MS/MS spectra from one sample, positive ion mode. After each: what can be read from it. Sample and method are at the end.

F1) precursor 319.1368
strong (>30%): 319.137 [C13H20N4NaO4+ (precursor)]
medium (5-30%): 81.070 [C6H9+] 95.085 [C7H11+] 121.101 [C9H13+ (loss of C4H7N4NaO4)] 137.060 [C8H9O2+ (loss of C5H11N4NaO2)] 283.242 301.215
weak (<5%): 57.070 [C4H9+] 83.086 [C6H11+] 109.101 [C8H13+] 119.085 [C9H11+] 133.101 [C10H13+ (loss of C3H7N4NaO4)] 135.117 [C10H15+ (loss of C3H5N4NaO4)] 147.117 [C11H15+ (loss of C2H5N4NaO4)]
Interpretation: Likely formula C13H20N4O4 ([M+Na]+, ion C13H20N4NaO4+). Another ion of the same compound would help confirm this. It comes off at 4.6 min.

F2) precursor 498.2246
strong (>30%): 148.076 [C9H10NO+] 273.123 [C15H17N2O3+] 333.145 [C17H21N2O5+ (loss of C9H11NO2)]
medium (5-30%): 120.081 [C8H10N+] 129.018 [C5H5O4+] 157.013 [C6H5O5+] 185.081 [C9H13O4+] 255.113 [C15H15N2O2+] 287.165 [C18H23O3+] 315.134 [C17H19N2O4+ (loss of C9H13NO3)] 321.204 334.148 345.145 [C18H21N2O5+ (loss of C8H11NO2)] 480.214 [C26H30N3O6+ (loss of H2O)]
Interpretation: Likely formula C26H31N3O7 ([M+H]+, ion C26H32N3O7+). It comes off at 3.6 min.

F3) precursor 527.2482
strong (>30%): 69.070 [C5H9+] 81.070 [C6H9+] 99.081 [C6H11O+] 209.081 [C11H13O4+] 265.143 [C15H21O4+] 277.143 [C16H21O4+] 333.206 [C20H29O4+ (loss of C6H10O7)]
medium (5-30%): 141.018 [C6H5O4+] 191.070 [C11H11O3+] 203.070 [C12H11O3+] 207.102 [C12H15O3+] 221.081 [C12H13O4+] 259.133 [C16H19O3+] 351.216 [C20H31O5+ (loss of C6H8O6)]
Interpretation: Likely formula C26H38O11 ([M+H]+, ion C26H39O11+). It comes off at 4.1 min.

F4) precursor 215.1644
strong (>30%): 81.070 [C6H9+ (loss of C6H14O3)] 137.133 [C10H17+ (loss of C2H6O3)]
medium (5-30%): 67.055 [C5H7+ (loss of C7H16O3)] 95.086 [C7H11+ (loss of C5H12O3)] 135.117 [C10H15+ (loss of C2H8O3)] 161.133 [C12H17+ (loss of 3 H2O)] 179.143 [C12H19O+ (loss of 2 H2O)]
weak (<5%): 57.070 93.070 105.070 119.086 [C9H11+ (loss of C3H12O3)] 133.101 138.136 197.154
Interpretation: Likely formula C12H22O3 ([M+H]+, ion C12H23O3+). It comes off at 3.1 min.

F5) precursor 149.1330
strong (>30%): 93.070 [C7H9+ (loss of C4H8)] 107.086 [C8H11+ (loss of C3H6)] 121.029 149.133 [C11H17+ (precursor)]
medium (5-30%): 65.039 [C5H5+ (loss of C6H12)] 67.055 [C5H7+ (loss of C6H10)] 79.055 [C6H7+ (loss of C5H10)] 81.070 [C6H9+ (loss of C5H8)] 91.054 [C7H7+ (loss of C4H10)] 93.034 105.070 [C8H9+ (loss of C3H8)] 111.044 121.101 [C9H13+ (loss of C2H4)] 132.044
Interpretation: The ion is C11H17+. It comes off at 3.2 min.

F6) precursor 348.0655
strong (>30%): 111.055 [C5H7N2O+] 137.035 [C6H5N2O2+]
medium (5-30%): 180.077 [C8H10N3O2+ (loss of C7H4O3S)] 348.065 [C15H14N3O5S+ (precursor)]
weak (<5%): 81.070 85.029 95.086 112.059 123.055 123.081 138.039 152.082 178.061 210.022
Interpretation: Tentatively 5'-Hydroxypiroxicam, CN1C(C(=O)Nc2ccc(O)cn2)=C(O)c2ccccc2S1(=O)=O (C15H13N3O5S, [M+H]+). Likely class: Benzothiazines. It comes off at 3.7 min.
Candidates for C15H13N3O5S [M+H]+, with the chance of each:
  0.56 5'-Hydroxypiroxicam, CN1C(C(=O)Nc2ccc(O)cn2)=C(O)c2ccccc2S1(=O)=O
  0.19 CN1C(C(=O)Nc2ncccc2O)=C(O)c2ccccc2S1(=O)=O
  0.06 CN1C(C(=O)N=c2ccccn2O)=C(O)c2ccccc2S1(=O)=O
  0.04 CN1C(C(=O)Nc2cc(=O)cc[nH]2)=C(O)c2ccccc2S1(=O)=O
  0.15 not listed

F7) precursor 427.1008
strong (>30%): 199.021 [C6H8NaO6+] 251.068 [C14H12NaO3+ (loss of C6H8O6)]
medium (5-30%): 81.070 [C6H9+] 85.029 [C4H5O2+] 111.055 147.117 [C11H15+] 165.091 [C10H13O2+] 187.148 191.012 209.117 [C12H17O3+] 233.191 251.125 251.163 427.101 [C20H20NaO9+ (precursor)]
Interpretation: [M+Na]+ of C20H20O9; a weak lead is Resveratrol-3-O-glucuronide, O=C(O)C1OC(Oc2cc(O)cc(C=Cc3ccc(O)cc3)c2)C(O)C(O)C1O or something close to it. It comes off at 3.5 min.
Candidates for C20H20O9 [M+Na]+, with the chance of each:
  0.34 Resveratrol-3-O-glucuronide, O=C(O)C1OC(Oc2cc(O)cc(C=Cc3ccc(O)cc3)c2)C(O)C(O)C1O
  0.22 Resveratrol 4'-O-glucuronide, O=C(O)C1OC(Oc2ccc(C=Cc3cc(O)cc(O)c3)cc2)C(O)C(O)C1O
  0.44 not listed

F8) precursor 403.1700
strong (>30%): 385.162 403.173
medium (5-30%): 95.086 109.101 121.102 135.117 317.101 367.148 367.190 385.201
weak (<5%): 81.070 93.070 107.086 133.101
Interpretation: Precursor loses 2 H2O to 367.148. Low-mass fragments fit 135.117 C10H15+, 133.101 C10H13+, 121.102 C9H13+, 109.101 C8H13+, 107.086 C8H11+, 95.086 C7H11+, 93.070 C7H9+, 81.070 C6H9+. Formula: undetermined. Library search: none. It comes off at 4.3 min.

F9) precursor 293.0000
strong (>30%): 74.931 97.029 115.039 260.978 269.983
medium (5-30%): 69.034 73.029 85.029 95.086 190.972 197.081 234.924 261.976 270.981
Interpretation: Low-mass fragments fit 85.029 C4H5O2+, 73.029 C3H5O2+, 69.034 C4H5O+. Formula: undetermined. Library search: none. It comes off at 4.2 min.

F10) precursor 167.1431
strong (>30%): 79.055 [C6H7+ (loss of C5H12O)] 83.049 [C5H7O+ (loss of C6H12)] 84.960 93.070 [C7H9+ (loss of C4H10O)] 107.086 [C8H11+ (loss of C3H8O)] 121.101 [C9H13+ (loss of C2H6O)] 149.024 149.096 167.143 [C11H19O+ (precursor)]
medium (5-30%): 67.055 [C5H7+ (loss of C6H12O)] 81.070 [C6H9+ (loss of C5H10O)] 95.086 [C7H11+ (loss of C4H8O)] 97.065 [C6H9O+ (loss of C5H10)] 102.970
Interpretation: Likely formula C11H18O ([M+H]+, ion C11H19O+). It comes off at 3.2 min.
Candidates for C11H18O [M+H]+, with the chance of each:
  0.11 Nopol, CC1(C)C2CC=C(CCO)C1C2
  0.89 not listed

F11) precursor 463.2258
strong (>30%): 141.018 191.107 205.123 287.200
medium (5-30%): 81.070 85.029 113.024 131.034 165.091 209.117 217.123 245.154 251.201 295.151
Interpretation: Low-mass fragments fit 113.024 C5H5O3+, 85.029 C4H5O2+, 81.070 C6H9+. Formula candidates: C24H35N2O5S+ (100% of fragment height). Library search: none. It comes off at 4.5 min.

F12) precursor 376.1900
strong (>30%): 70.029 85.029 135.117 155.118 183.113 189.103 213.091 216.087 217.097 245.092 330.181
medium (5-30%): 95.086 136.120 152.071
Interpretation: Low-mass fragments fit 135.117 C10H15+, 95.086 C7H11+, 85.029 C4H5O2+, 70.029 C3H4NO+. Formula: undetermined. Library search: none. It comes off at 2.9 min.

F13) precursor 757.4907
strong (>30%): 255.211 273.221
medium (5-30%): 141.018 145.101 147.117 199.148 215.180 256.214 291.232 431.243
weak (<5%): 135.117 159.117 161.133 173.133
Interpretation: Low-mass fragments fit 147.117 C11H15+, 145.101 C11H13+. Formula candidates: C44H69O10+ (92% of fragment height). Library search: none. It comes off at 3.9 min.

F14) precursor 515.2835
strong (>30%): 339.251 [C18H36NaO4+ (loss of C6H8O6)]
medium (5-30%): 95.086 [C7H11+] 121.101 [C9H13+] 165.091 [C10H13O2+] 305.105 323.117 340.254 341.128 433.154 451.164 469.173 515.288 [C24H44NaO10+ (precursor)]
weak (<5%): 133.101 [C10H13+] 415.146
Interpretation: Likely formula C24H44O10 ([M+Na]+, ion C24H44NaO10+). Another ion of the same compound would help confirm this. It comes off at 4.6 min.

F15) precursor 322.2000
strong (>30%): 85.029 [C4H5O2+] 322.201 [C18H28NO4+ (precursor)]
medium (5-30%): 60.081 [C3H10N+] 91.054 [C7H7+] 161.096 [C11H13O+ (loss of C7H15NO3)] 263.128 [C15H19O4+ (loss of C3H9N)]
weak (<5%): 81.070 86.032 119.086 128.107 133.101 143.086 144.102 264.131
Interpretation: Likely formula C18H27NO4 ([M+H]+, ion C18H28NO4+). Likely class: Fatty Acyls. It comes off at 3.1 min.

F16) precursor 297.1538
strong (>30%): 81.070 [C6H9+] 181.072 [C7H9N4O2+ (loss of C6H12O2)] 279.145 [C13H19N4O3+ (loss of H2O)]
medium (5-30%): 67.055 [C5H7+] 69.070 [C5H9+] 93.070 [C7H9+] 95.086 [C7H11+] 97.101 [C7H13+] 99.081 [C6H11O+ (loss of C7H10N4O3)] 107.086 [C8H11+ (loss of C5H10N4O4)] 109.101 [C8H13+ (loss of C5H8N4O4)] 135.117 [C10H15+ (loss of C3H6N4O4)] 261.133 279.232
Interpretation: Likely formula C13H20N4O4 ([M+H]+, ion C13H21N4O4+). It comes off at 4.2 min.
Candidates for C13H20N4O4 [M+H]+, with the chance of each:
  0.14 1-(5,6-dihydroxyhexyl)-3,7-dimethylpurine-2,6-dione, Cn1cnc2c1c(=O)n(CCCCC(O)CO)c(=O)n2C
  0.05 1-(4,5-dihydroxyhexyl)-3,7-dimethylpurine-2,6-dione, CC(O)C(O)CCCn1c(=O)c2c(ncn2C)n(C)c1=O
  0.81 not listed

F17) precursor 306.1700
strong (>30%): 69.070 [C5H9+] 122.027 130.050 [C5H8NO3+ (loss of C12H16O)] 151.076 [C9H11O2+ (loss of C8H13NO2)] 164.038
medium (5-30%): 57.070 [C4H9+] 76.022 83.086 [C6H11+] 84.045 [C4H6NO+] 88.039 [C3H6NO2+] 118.032 146.027 180.102 [C10H14NO2+ (loss of C7H10O2)] 201.131
Interpretation: Ion formula probably C17H24NO4+. This scan alone may not settle the call. It comes off at 3.7 min.

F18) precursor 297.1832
strong (>30%): 129.066 [C5H9N2O2+ (loss of C10H16O2)] 130.050 [C5H8NO3+ (loss of C10H17NO)] 133.101 [C10H13+ (loss of C5H12N2O4)] 147.077 [C5H11N2O3+ (loss of C10H14O)] 181.072
medium (5-30%): 81.070 [C6H9+] 83.061 [C4H7N2+] 84.045 [C4H6NO+] 99.081 [C6H11O+ (loss of C9H14N2O3)] 101.071 [C4H9N2O+ (loss of C11H16O3)] 109.101 [C8H13+ (loss of C7H12N2O4)] 151.112 [C10H15O+ (loss of C5H10N2O3)] 168.139 [C10H18NO+ (loss of C5H7NO3)] 279.143
Interpretation: Likely formula C15H24N2O4 ([M+H]+, ion C15H25N2O4+). Likely class: Carboxylic acids and derivatives. It comes off at 3.3 min.

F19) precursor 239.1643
strong (>30%): 67.055 [C5H7+ (loss of C9H16O3)] 81.070 [C6H9+ (loss of C8H14O3)] 95.086 [C7H11+ (loss of C7H12O3)] 105.070 [C8H9+ (loss of C6H14O3)] 109.101 [C8H13+ (loss of C6H10O3)] 119.086 [C9H11+ (loss of C5H12O3)] 133.101 [C10H13+ (loss of C4H10O3)] 161.133 [C12H17+ (loss of C2H6O3)] 175.149 [C13H19+ (loss of CH2O2 + H2O)] 193.159 [C13H21O+ (loss of CH2O2)] 203.143 [C14H19O+ (loss of 2 H2O)] 221.154 [C14H21O2+ (loss of H2O)]
medium (5-30%): 93.070 [C7H9+ (loss of C7H14O3)] 185.133 [C14H17+ (loss of 3 H2O)]
Interpretation: [M+H]+ of C14H22O3; a weak lead is 3,4-Dimethyl-5-pentyl-2-furanpropanoic acid, CCCCCc1oc(CCC(=O)O)c(C)c1C or something close to it. It comes off at 3.6 min.
Candidates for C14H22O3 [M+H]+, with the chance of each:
  0.41 3,4-Dimethyl-5-pentyl-2-furanpropanoic acid, CCCCCc1oc(CCC(=O)O)c(C)c1C
  0.59 not listed

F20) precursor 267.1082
strong (>30%): 181.072 [C7H9N4O2+ (loss of C4H6O2)] 221.104 [C10H13N4O2+ (loss of CH2O2)] 249.098 [C11H13N4O3+ (loss of H2O)] 267.109 [C11H15N4O4+ (precursor)]
medium (5-30%): 85.029 [C4H5O2+ (loss of C7H10N4O2)] 91.054 [C7H7+ (loss of C4H8N4O4)] 130.050 [C5H8NO3+ (loss of C6H7N3O)] 131.054 138.066 [C6H8N3O+ (loss of C5H7NO3)] 162.128 183.102 193.072 [C8H9N4O2+ (loss of C3H6O2)] 211.083 [C8H11N4O3+ (loss of C3H4O)] 231.138
Interpretation: [M+H]+ of C11H14N4O4; probably 1-(3-carboxypropyl)-3,7-dimethylxanthine, Cn1cnc2c1c(=O)n(CCCC(=O)O)c(=O)n2C or a near isomer. Likely class: Imidazopyrimidines. It comes off at 3.4 min.
Candidates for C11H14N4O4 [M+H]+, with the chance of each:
  0.37 1-(3-carboxypropyl)-3,7-dimethylxanthine, Cn1cnc2c1c(=O)n(CCCC(=O)O)c(=O)n2C
  0.63 not listed

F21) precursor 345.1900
strong (>30%): 273.167 [C12H26NaO5+ (loss of C3H4O2)] 345.189 [C15H30NaO7+ (precursor)]
medium (5-30%): 85.029 [C4H5O2+]
weak (<5%): 81.070 [C6H9+] 86.097 95.086 [C7H11+] 107.086 [C8H11+] 123.117 [C9H15+] 126.022 133.101 [C10H13+] 151.076 [C9H11O2+ (loss of C6H19NaO5)] 169.122 [C10H17O2+ (loss of C5H13NaO5)] 221.154 [C14H21O2+ (loss of CH9NaO5)] 274.170
Interpretation: Ion formula probably C15H30NaO7+. Another ion of the same compound would help confirm this. It comes off at 2.9 min.

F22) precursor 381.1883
strong (>30%): 69.070 [C5H9+] 177.055 [C10H9O3+] 191.071 [C11H11O3+ (loss of C9H18O4)] 219.066 [C12H11O4+ (loss of C8H18O3)] 233.118 [C14H17O3+ (loss of C6H12O4)] 275.128 [C16H19O4+ (loss of C4H10O3)] 289.107
medium (5-30%): 81.070 [C6H9+] 165.055 [C9H9O3+] 207.065 [C11H11O4+ (loss of C9H18O3)] 243.102 271.097 277.107 [C15H17O5+ (loss of C5H12O2)] 307.117 [C16H19O6+ (loss of C4H10O)]
Interpretation: Likely formula C20H28O7 ([M+H]+, ion C20H29O7+). It comes off at 4.1 min.
Candidates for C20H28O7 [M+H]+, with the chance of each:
  0.41 CC(C)=CCC1(O)C(=O)C(C(=O)C(C)C)=C(O)C1(O)C(=O)C=CC(C)(C)O
  0.03 CC(C)=CC1C(=O)C2(O)C(O)=C(C(=O)C(C)C)C(=O)C2(O)CC1C(C)(C)O
  0.56 not listed

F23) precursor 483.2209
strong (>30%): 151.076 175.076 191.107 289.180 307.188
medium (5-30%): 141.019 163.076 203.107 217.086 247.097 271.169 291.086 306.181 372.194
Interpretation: Precursor loses C6H8O6 to 307.188. Formula: undetermined. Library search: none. It comes off at 3.7 min.

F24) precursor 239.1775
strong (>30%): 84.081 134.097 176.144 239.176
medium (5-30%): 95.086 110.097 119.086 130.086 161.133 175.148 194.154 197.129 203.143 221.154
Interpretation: Low-mass fragments fit 161.133 C12H17+, 134.097 C9H12N+, 119.086 C9H11+, 110.097 C7H12N+, 95.086 C7H11+, 84.081 C5H10N+. Formula: undetermined. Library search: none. It comes off at 2.9 min.

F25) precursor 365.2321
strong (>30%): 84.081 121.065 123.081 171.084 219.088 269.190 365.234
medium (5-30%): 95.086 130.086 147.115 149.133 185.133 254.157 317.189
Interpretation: Low-mass fragments fit 149.133 C11H17+, 95.086 C7H11+, 84.081 C5H10N+. Formula: undetermined. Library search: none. It comes off at 3.0 min.

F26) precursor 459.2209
strong (>30%): 207.102 [C12H15O3+] 249.112 [C14H17O4+] 283.188 [C14H28NaO4+ (loss of C6H8O6)]
medium (5-30%): 81.070 [C6H9+] 95.086 [C7H11+] 153.055 [C8H9O3+] 161.096 [C11H13O+] 165.055 [C9H9O3+] 189.091 [C12H13O2+] 203.107 [C13H15O2+] 247.170 [C16H23O2+] 267.123 284.192 459.220 [C20H36NaO10+ (precursor)]
Interpretation: Ion formula probably C20H36NaO10+. This spectrum alone may not be enough to confirm it. It comes off at 3.6 min.

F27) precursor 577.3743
strong (>30%): 81.070 [C6H9+] 95.086 [C7H11+] 109.101 [C8H13+] 141.018 [C6H5O4+] 365.321 [C27H41+] 383.332 [C27H43O+ (loss of C6H10O7)]
medium (5-30%): 103.039 [C4H7O3+] 121.101 [C9H13+] 147.117 [C11H15+] 159.117 [C12H15+] 161.133 [C12H17+] 201.165 [C15H21+] 213.163 [C16H21+] 215.180 [C16H23+]
Interpretation: Ion formula probably C33H53O8+. Likely class: Steroids and steroid derivatives. It comes off at 4.5 min.

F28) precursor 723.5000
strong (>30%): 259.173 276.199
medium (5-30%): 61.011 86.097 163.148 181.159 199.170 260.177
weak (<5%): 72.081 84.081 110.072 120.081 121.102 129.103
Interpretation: Low-mass fragments fit 163.148 C12H19+, 86.097 C5H12N+. Formula: undetermined. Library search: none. It comes off at 4.2 min.

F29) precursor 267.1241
strong (>30%): 101.023 [C4H5O3+ (loss of C10H14O2)] 149.096 [C10H13O+ (loss of C4H6O4)] 165.055 [C9H9O3+ (loss of C5H10O2)] 181.072 189.091 [C12H13O2+ (loss of C2H6O3)] 203.107 [C13H15O2+ (loss of CH2O2 + H2O)] 207.102 [C12H15O3+ (loss of C2H4O2)] 221.103 221.118 [C13H17O3+ (loss of CH2O2)] 231.102 [C14H15O3+ (loss of 2 H2O)] 267.122 [C14H19O5+ (precursor)]
medium (5-30%): 153.055 [C8H9O3+ (loss of C6H10O2)] 211.060 [C10H11O5+ (loss of C4H8)] 249.112 [C14H17O4+ (loss of H2O)]
Interpretation: Ion formula probably C14H19O5+. It comes off at 3.1 min.

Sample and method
Organism or sample type: Homo sapiens
MS platform: Q Exactive
Study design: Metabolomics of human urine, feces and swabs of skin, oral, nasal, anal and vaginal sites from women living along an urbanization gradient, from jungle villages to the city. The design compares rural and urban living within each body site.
Sample: extract: methanol; clinical group: healthy; material: urine; method: C18 positive ESI, Q Exactive
Data set: Amerindians UrbanizationGradient
MassIVE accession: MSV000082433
